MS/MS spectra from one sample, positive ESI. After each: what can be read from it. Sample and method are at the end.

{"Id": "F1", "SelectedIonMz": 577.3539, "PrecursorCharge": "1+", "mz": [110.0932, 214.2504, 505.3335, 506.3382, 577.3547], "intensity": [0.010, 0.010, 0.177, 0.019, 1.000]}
Ion C27H54NaO11+, likely [M+Na]+ of C27H54O11; structure open. Confidence 0.76. Eluted at 7.9 min.
Chance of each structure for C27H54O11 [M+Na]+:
CCCCCCCCOCCOCCOCCOCCOCCOCCOCCOCCOCCC(=O)O, p=49%
not listed, p=51%

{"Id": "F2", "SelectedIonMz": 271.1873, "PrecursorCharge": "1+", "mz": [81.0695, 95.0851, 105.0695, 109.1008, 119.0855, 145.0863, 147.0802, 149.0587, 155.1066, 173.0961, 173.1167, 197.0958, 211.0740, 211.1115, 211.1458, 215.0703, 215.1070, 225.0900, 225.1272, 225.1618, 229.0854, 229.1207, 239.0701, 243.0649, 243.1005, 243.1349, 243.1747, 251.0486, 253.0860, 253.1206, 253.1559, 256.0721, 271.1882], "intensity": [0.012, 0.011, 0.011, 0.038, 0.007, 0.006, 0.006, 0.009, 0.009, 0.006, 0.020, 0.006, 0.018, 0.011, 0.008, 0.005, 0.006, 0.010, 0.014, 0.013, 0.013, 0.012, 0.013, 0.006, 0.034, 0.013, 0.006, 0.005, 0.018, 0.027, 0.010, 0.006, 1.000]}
No confident match or formula. Eluted at 7.2 min.

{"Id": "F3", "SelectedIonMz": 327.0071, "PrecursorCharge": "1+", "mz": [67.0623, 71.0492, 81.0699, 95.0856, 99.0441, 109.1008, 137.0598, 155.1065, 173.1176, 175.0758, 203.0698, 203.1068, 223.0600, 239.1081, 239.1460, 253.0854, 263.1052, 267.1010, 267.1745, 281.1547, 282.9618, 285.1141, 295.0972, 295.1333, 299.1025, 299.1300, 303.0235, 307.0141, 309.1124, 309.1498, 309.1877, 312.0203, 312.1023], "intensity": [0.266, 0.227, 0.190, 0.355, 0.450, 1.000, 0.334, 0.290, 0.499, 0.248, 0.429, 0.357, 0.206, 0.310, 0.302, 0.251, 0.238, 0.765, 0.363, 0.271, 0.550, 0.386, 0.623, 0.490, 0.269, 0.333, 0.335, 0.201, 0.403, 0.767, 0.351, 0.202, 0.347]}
Best ion formula, uncertain: C9H19Cl3O4P+. This scan alone may not settle the call. Eluted at 8.2 min.

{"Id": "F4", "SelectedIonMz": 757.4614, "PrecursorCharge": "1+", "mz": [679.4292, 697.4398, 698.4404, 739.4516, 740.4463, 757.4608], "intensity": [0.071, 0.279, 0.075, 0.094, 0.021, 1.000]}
Mass differences fit H2O to 739.4516, C2H4O2 to 697.4398. Ion C42H65N2O10+, likely [M+H]+ of C42H64N2O10; structure open. Confidence 0.71. Eluted at 8.1 min.
Chance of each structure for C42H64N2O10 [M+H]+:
CNCCNCC1(O)C2OC(=O)C=C2C2C(CC3(O)C2(C)CCC2C3(O)CC3CC(C(C)C4CCCC4)CCC4C(O)CCC2(C=O)C34OC(C)=O)C1O (in silico), p=5%
CNCCNCC1(O)C2OC(=O)C=C2C2C(CC3(OC(C)=O)C2(C)CCC2C3(O)CC3CC(C(C)C4CCCC4)CCC4C(O)CCC2(C=O)C34O)C1O (in silico), p=3%
CNCCNCC1(O)C2OC(=O)C=C2C2C(CC3(O)C2(C)CCC2C3(O)CC3CC(C(C)C4CCCC4)CCC4C(OC(C)=O)CCC2(C=O)C34O)C1O (in silico), p=3%
not listed, p=89%

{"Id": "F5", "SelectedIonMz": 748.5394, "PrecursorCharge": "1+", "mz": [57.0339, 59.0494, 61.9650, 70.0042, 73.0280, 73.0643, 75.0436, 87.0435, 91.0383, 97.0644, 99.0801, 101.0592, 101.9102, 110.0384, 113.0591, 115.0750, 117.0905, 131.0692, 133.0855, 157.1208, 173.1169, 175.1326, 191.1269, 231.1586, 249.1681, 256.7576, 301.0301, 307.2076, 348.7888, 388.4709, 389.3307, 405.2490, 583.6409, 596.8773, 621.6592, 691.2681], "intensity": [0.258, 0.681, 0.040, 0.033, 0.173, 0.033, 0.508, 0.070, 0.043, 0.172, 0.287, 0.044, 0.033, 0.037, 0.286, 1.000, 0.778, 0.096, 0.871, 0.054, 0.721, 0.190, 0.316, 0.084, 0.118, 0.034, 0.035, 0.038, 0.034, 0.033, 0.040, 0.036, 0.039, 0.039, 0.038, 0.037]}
Ion C36H78NO14+, likely [M+NH4]+ of C36H74O14; structure open. Confidence 0.78. Eluted at 8.1 min.

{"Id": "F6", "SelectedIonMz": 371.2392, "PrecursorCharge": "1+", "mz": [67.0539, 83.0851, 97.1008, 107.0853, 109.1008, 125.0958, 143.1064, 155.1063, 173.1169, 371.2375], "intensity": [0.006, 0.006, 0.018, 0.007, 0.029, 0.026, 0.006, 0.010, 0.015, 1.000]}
Fragments with one fitting formula: 125.0958 C8H13O+, 109.1008 C8H13+, 97.1008 C7H13+. Candidate ion formulas, none certain: C18H36NaO6+, score 0.41; C24H35OS+, score 0.08. Eluted at 8.1 min.

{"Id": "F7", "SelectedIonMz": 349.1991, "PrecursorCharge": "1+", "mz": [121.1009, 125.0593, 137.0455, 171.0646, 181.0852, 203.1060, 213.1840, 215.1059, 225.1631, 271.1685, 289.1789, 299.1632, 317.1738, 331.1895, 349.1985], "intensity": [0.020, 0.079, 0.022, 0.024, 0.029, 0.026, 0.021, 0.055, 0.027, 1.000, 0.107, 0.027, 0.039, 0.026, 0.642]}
Mass differences fit C2H4O2 to 289.1789. Ion C20H29O5+, likely [M+H]+ of C20H28O5; structure open. This scan alone may not settle the call. Confidence 0.71. Eluted at 8.1 min.

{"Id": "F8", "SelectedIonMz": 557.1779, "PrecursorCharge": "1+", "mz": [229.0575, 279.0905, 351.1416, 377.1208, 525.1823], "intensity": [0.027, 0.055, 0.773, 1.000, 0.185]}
Candidate ion formulas, none certain: C24H33N2O11S+, score 0.41. Eluted at 7.4 min.

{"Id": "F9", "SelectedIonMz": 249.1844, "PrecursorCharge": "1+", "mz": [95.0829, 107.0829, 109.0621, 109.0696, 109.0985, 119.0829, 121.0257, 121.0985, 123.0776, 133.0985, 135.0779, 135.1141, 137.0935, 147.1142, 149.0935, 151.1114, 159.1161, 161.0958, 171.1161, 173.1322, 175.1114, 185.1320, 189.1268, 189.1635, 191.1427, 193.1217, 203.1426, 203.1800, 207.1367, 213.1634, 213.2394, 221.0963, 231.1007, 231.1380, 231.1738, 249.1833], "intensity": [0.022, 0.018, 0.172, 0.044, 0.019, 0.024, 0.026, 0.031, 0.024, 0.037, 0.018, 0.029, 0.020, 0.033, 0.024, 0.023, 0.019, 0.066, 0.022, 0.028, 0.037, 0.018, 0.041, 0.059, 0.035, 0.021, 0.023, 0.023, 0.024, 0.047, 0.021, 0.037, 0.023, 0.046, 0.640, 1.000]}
Mass differences fit H2O to 231.1738. Ion C16H25O2+, likely [M+H]+ of C16H24O2; structure open. Confidence 0.84. Eluted at 8.0 min.
Chance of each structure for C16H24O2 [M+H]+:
CC1=C2CC3CC(CO)C(C)C2(CC1=O)C3(C)C, p=9%
CCC12CCC3=C(C)C(=O)CCC3C1CCC2O, p=3%
C=C1CC2(C)CC3C(C(C)(C)O)CC(C)(C2=O)C13, p=3%
not listed, p=85%

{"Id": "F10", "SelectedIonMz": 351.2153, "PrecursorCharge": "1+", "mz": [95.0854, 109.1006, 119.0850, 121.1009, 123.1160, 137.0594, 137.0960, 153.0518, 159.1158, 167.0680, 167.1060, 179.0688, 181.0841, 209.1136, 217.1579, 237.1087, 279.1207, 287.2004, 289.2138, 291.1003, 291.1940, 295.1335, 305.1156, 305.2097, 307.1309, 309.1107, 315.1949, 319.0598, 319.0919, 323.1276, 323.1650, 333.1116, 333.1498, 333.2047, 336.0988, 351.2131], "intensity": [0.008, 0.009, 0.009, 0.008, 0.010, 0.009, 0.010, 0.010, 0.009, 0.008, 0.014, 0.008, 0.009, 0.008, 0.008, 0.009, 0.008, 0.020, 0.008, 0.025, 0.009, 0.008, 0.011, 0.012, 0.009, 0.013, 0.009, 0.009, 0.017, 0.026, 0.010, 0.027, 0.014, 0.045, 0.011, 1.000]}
Mass differences fit H2O to 333.2047, CH2O2 to 305.2097, C2H4O2 to 291.1940, CH2O2 + H2O to 287.2004. Fragments with one fitting formula: 137.0960 C9H13O+, 137.0594 C8H9O2+, 123.1160 C9H15+. Eluted at 7.7 min.

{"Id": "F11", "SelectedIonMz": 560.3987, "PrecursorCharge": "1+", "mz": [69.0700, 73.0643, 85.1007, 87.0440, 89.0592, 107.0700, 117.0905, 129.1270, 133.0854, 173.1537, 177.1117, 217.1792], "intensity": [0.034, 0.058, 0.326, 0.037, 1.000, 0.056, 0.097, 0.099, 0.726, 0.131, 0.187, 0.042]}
Fragment formulas: 177.1117 C8H17O4+, 133.0854 C6H13O3+, 89.0592 C4H9O2+, 85.1007 C6H13+. [M+NH4]+ of C26H54O11; best candidate, uncertain: CCCCCCOCCOCCOCCOCCOCCOCCOCCOCCOCCOCCO. Confidence 0.52. Eluted at 7.5 min.
Chance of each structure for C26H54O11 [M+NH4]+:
CCCCCCOCCOCCOCCOCCOCCOCCOCCOCCOCCOCCO, p=52%
CCC(C)CCOCCOCCOCCOCCOCCOCCOCCOCCOCCOCCO (in silico), p=3%
not listed, p=45%

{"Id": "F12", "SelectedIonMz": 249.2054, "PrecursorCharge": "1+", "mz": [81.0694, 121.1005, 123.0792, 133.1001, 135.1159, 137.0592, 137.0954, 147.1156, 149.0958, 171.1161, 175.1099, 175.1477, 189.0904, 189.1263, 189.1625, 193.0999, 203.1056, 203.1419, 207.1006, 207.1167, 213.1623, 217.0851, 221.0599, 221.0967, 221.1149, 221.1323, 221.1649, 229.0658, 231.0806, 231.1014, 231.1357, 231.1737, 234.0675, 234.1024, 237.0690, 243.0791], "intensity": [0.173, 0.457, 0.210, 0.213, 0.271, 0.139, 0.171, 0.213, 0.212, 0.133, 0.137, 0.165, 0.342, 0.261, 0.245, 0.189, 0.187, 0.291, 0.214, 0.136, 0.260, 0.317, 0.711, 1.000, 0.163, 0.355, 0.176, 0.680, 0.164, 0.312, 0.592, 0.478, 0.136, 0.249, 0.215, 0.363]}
Best ion formula, uncertain: C13H29O4+. This spectrum alone may not be enough to confirm it. Eluted at 7.3 min.

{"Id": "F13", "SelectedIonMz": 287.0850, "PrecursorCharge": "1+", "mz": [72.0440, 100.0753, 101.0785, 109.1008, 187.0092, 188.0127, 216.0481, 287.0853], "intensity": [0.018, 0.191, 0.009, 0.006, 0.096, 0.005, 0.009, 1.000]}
Fragments with one fitting formula: 100.0753 C5H10NO+, 72.0440 C3H6NO+. Eluted at 7.7 min.

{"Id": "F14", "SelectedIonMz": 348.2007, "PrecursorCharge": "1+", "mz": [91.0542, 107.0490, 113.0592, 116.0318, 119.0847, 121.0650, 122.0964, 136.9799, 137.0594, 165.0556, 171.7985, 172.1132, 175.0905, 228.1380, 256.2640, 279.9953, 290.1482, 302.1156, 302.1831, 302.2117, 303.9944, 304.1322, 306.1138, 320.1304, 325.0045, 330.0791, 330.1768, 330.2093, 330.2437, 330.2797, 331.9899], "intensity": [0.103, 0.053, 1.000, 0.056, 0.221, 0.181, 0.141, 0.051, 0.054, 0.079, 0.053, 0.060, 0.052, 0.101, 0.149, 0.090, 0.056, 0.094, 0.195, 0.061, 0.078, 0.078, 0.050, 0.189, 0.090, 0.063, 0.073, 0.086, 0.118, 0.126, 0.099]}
Best ion formula, uncertain: C16H30NO7+. This scan alone may not settle the call. Confidence 0.80. Eluted at 7.6 min.
Chance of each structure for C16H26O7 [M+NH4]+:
Tetraethylene glycol dimethacrylate, C=C(C)C(=O)OCCOCCOCCOCCOC(=O)C(=C)C, p=30%
not listed, p=70%

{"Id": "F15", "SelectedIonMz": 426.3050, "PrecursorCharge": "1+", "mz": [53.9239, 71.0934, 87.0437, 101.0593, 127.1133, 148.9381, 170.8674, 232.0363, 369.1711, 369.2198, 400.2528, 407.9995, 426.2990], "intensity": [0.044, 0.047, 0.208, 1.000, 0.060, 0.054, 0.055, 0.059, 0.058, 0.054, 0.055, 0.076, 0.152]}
Ion C20H44NO8+, likely [M+NH4]+ of C20H40O8; structure open. This scan alone may not settle the call. Confidence 0.85. Eluted at 7.3 min.
Chance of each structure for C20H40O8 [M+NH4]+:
CC(=O)OCC(C)OCC(C)OCC(C)OCC(C)OCC(C)OCC(C)O (in silico), p=10%
CC(=O)OC(C)COC(C)COC(C)COC(C)COC(C)COC(C)CO (in silico), p=3%
not listed, p=87%

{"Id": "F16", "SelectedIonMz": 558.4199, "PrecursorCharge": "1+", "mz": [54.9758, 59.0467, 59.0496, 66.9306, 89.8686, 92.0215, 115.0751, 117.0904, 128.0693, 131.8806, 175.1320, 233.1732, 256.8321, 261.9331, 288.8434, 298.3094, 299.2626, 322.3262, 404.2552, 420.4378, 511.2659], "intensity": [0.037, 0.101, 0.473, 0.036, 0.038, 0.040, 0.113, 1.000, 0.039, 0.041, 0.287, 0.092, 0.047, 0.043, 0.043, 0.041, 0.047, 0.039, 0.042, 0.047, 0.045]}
[M+NH4]+ of C27H56O10; best candidate, uncertain: PPG (9), CC(O)COC(C)COC(C)COC(C)COC(C)COC(C)COC(C)COC(C)COC(C)CO. Confidence 0.68. Eluted at 7.7 min.
Chance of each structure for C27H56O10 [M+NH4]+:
PPG (9), CC(O)COC(C)COC(C)COC(C)COC(C)COC(C)COC(C)COC(C)COC(C)CO, p=68%
not listed, p=32%

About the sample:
Source given for the study: environmental samples
MS platform: LTQ Orbitrap Elite
Method: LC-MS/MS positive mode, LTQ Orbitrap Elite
Latitude and longitude as deposited: 32.58 N, 117.13 W
Setting: coastal air
Site: Imperial Beach
Material: aerosol
Dataset: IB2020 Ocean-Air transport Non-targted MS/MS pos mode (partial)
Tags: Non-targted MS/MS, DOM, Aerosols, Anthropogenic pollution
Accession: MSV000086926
